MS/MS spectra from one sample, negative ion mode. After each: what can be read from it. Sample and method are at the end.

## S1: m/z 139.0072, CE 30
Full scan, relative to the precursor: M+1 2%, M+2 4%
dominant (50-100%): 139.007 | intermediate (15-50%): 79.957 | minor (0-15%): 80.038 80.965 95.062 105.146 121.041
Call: Ion C3H7O4S-, likely [M-H]- of C3H8O4S; structure open. This scan alone may not settle the call. Observed at 53 s.
Possible structures for C3H8O4S [M-H]- (probability): 0.07 2-hydroxypropane-1-sulfonic acid, CC(O)CS(=O)(=O)O; 0.06 3-hydroxypropane-1-sulfonic acid, O=S(=O)(O)CCCO; 0.87 something else
Fragment ions: m/z 139.007 C3H7O4S- (precursor); m/z 80.965 HO3S- (loss of C3H6O)

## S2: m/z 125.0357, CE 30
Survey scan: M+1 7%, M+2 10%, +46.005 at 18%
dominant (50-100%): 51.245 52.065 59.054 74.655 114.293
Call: Composition C5H5N2O2-; not identified further. This scan alone may not settle the call. Some main peaks are unassigned, so the spectrum may be mixed. Observed at 55 s.

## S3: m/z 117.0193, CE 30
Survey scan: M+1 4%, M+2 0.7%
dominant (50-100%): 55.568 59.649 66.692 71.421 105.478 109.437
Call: Composition C4H5O4-; not identified further. This scan alone may not settle the call. Some main peaks are unassigned, so the spectrum may be mixed. Observed at 56 s.

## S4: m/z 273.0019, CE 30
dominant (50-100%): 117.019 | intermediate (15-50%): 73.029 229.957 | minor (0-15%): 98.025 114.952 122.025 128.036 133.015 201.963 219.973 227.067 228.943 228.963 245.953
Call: Tentative formulas, best first: C6H10O10P- 0.55. The first would be C6H11O10P as [M-H]-. Assuming C6H10O10P-: peaks explained: 133.015 C4H5O5-, 117.019 C4H5O4-, 73.029 C3H5O2-. The spectrum may be mixed. Observed at 58 s.

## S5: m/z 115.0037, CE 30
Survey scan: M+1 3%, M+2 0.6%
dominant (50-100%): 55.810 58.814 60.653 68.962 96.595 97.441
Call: Composition C4H3O4-; not identified further. This scan alone may not settle the call. Some main peaks are unassigned, so the spectrum may be mixed. Observed at 58 s.

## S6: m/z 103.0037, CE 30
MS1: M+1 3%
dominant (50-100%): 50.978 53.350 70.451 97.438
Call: Best ion formula, uncertain: C3H3O4-. May be an in-source fragment. Some main peaks are unassigned, so the spectrum may be mixed. Observed at 59 s.

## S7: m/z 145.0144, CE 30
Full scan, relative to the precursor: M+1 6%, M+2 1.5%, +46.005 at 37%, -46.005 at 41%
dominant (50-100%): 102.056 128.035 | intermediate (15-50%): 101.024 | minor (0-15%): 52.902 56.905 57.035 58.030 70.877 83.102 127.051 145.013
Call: Composition C5H5O5-; not identified further. This ion alone may not settle the call. Some main peaks are unassigned, so the spectrum may be mixed. Observed at 59 s.

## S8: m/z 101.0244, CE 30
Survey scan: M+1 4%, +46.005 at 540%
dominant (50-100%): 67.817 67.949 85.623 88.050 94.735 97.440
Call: Composition C4H5O3-; not identified further. This scan alone may not settle the call. Some main peaks are unassigned, so the spectrum may be mixed. Observed at 59 s.

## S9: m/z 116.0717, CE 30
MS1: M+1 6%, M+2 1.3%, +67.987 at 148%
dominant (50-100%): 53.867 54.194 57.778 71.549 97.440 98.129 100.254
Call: Composition C5H10NO2-; not identified further. This scan alone may not settle the call. Some main peaks are unassigned, so the spectrum may be mixed. Observed at 60 s.

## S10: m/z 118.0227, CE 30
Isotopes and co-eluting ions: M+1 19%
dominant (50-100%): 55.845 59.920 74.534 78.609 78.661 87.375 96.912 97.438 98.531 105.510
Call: Best ion formula, uncertain: C4H5O4-. The selected precursor is its M+1 isotope peak. Observed at 60 s.

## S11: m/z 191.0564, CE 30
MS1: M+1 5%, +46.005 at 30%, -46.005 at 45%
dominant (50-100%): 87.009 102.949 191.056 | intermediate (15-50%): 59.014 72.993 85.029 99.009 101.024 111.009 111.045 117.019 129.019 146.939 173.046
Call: Composition C7H11O6-; not identified further. Observed at 61 s.
Fragment ions: m/z 191.056 C7H11O6- (precursor); m/z 173.046 C7H9O5- (loss of H2O); m/z 129.019 C5H5O4- (loss of C2H6O2); m/z 117.019 C4H5O4- (loss of C3H6O2); m/z 111.045 C6H7O2- (loss of CH4O4); m/z 111.009 C5H3O3- (loss of C2H8O3); m/z 101.024 C4H5O3- (loss of C3H6O3); m/z 99.009 C4H3O3- (loss of C3H8O3); m/z 87.009 C3H3O3- (loss of C4H8O3); m/z 85.029 C4H5O2- (loss of C3H6O4); m/z 72.993 C2HO3- (loss of C5H10O3); m/z 59.014 C2H3O2- (loss of C5H8O4)

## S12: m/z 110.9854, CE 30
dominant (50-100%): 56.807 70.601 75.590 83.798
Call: Best ion formula, uncertain: CH4O4P-. This scan alone may not settle the call. Some main peaks are unassigned, so the spectrum may be mixed. The spectrum may be mixed. Observed at 61 s.

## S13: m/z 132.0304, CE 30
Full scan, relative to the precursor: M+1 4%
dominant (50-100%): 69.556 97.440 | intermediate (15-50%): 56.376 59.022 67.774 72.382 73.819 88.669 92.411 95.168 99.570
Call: Composition C4H6NO4-; not identified further. This scan alone may not settle the call. Some main peaks are unassigned, so the spectrum may be mixed. Observed at 62 s.

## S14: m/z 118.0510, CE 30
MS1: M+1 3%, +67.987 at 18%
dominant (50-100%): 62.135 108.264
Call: Best ion formula, uncertain: C4H8NO3-. This scan alone may not settle the call. Some main peaks are unassigned, so the spectrum may be mixed. Observed at 62 s.

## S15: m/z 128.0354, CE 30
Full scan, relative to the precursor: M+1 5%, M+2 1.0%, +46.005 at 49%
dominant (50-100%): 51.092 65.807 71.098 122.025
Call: Composition C5H6NO3-; not identified further. This scan alone may not settle the call. Some main peaks are unassigned, so the spectrum may be mixed. Observed at 63 s.

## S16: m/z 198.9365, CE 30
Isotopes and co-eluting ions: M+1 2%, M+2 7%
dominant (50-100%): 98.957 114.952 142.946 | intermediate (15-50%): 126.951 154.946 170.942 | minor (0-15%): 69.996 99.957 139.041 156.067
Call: Likely inorganic or metal-containing ion. Observed at 63 s.

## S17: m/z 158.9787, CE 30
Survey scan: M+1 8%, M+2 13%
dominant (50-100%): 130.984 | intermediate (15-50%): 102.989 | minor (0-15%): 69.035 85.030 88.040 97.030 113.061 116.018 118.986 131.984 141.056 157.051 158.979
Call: Likely magnesium adduct ion: MgC3H3O6-. Observed at 65 s.

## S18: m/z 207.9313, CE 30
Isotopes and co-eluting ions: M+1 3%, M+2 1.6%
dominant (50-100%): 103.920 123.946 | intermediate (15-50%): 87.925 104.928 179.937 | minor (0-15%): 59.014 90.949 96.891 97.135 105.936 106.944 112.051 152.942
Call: Likely inorganic or metal-containing ion. Observed at 66 s.

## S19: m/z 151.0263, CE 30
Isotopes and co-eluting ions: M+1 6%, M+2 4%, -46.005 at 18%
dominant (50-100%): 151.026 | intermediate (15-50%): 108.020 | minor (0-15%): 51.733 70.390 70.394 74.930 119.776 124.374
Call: Composition C5H3N4O2-; not identified further. This scan alone may not settle the call. Observed at 67 s.
Fragment ions: m/z 151.026 C5H3N4O2- (precursor); m/z 108.020 C4H2N3O- (loss of HNCO)

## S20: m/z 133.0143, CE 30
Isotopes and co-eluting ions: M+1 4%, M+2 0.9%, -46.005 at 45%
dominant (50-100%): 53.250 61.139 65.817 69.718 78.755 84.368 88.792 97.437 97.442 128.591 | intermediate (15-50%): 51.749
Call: Composition C4H5O5-; not identified further. This scan alone may not settle the call. Some main peaks are unassigned, so the spectrum may be mixed. Observed at 68 s.

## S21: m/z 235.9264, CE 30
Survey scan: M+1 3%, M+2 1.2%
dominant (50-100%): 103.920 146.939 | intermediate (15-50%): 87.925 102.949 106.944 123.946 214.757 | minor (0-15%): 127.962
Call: Likely inorganic or metal-containing ion. Observed at 68 s.

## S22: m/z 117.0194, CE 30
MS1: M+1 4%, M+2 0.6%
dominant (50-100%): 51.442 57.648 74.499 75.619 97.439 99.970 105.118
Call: Composition C4H5O4-; not identified further. This scan alone may not settle the call. Some main peaks are unassigned, so the spectrum may be mixed. Observed at 72 s.

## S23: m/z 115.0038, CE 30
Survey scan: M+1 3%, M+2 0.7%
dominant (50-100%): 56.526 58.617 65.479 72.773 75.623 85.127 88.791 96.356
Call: Best ion formula, uncertain: C4H3O4-. This scan alone may not settle the call. Some main peaks are unassigned, so the spectrum may be mixed. Observed at 74 s.

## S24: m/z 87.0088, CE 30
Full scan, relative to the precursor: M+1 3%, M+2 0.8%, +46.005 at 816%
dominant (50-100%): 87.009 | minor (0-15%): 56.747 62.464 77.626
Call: Composition C3H3O3-; not identified further. This scan alone may not settle the call. Observed at 75 s.

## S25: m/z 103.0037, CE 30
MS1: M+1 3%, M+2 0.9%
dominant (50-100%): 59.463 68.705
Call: Composition C3H3O4-; not identified further. May be an in-source fragment. Some main peaks are unassigned, so the spectrum may be mixed. Observed at 75 s.

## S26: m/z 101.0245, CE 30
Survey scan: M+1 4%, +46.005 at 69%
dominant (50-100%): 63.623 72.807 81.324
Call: Composition C4H5O3-; not identified further. May be an in-source fragment. Some main peaks are unassigned, so the spectrum may be mixed. Observed at 75 s.

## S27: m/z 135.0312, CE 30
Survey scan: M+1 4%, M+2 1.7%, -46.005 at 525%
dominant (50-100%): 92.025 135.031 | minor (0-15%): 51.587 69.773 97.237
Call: Composition C5H3N4O-; not identified further. This scan alone may not settle the call. Observed at 77 s.
Fragment ions: m/z 135.031 C5H3N4O- (precursor); m/z 92.025 C4H2N3- (loss of HNCO)

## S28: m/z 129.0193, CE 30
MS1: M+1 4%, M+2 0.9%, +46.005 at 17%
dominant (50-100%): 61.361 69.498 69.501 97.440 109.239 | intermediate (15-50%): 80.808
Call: Composition C5H5O4-; not identified further. May be an in-source fragment. Some main peaks are unassigned, so the spectrum may be mixed. Observed at 77 s.

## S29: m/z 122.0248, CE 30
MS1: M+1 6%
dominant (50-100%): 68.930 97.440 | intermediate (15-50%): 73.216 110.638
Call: Best ion formula, uncertain: C6H4NO2-. This scan alone may not settle the call. Some main peaks are unassigned, so the spectrum may be mixed. Observed at 78 s.

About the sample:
MS platform: Thermo Scientific Q Exactive Plus
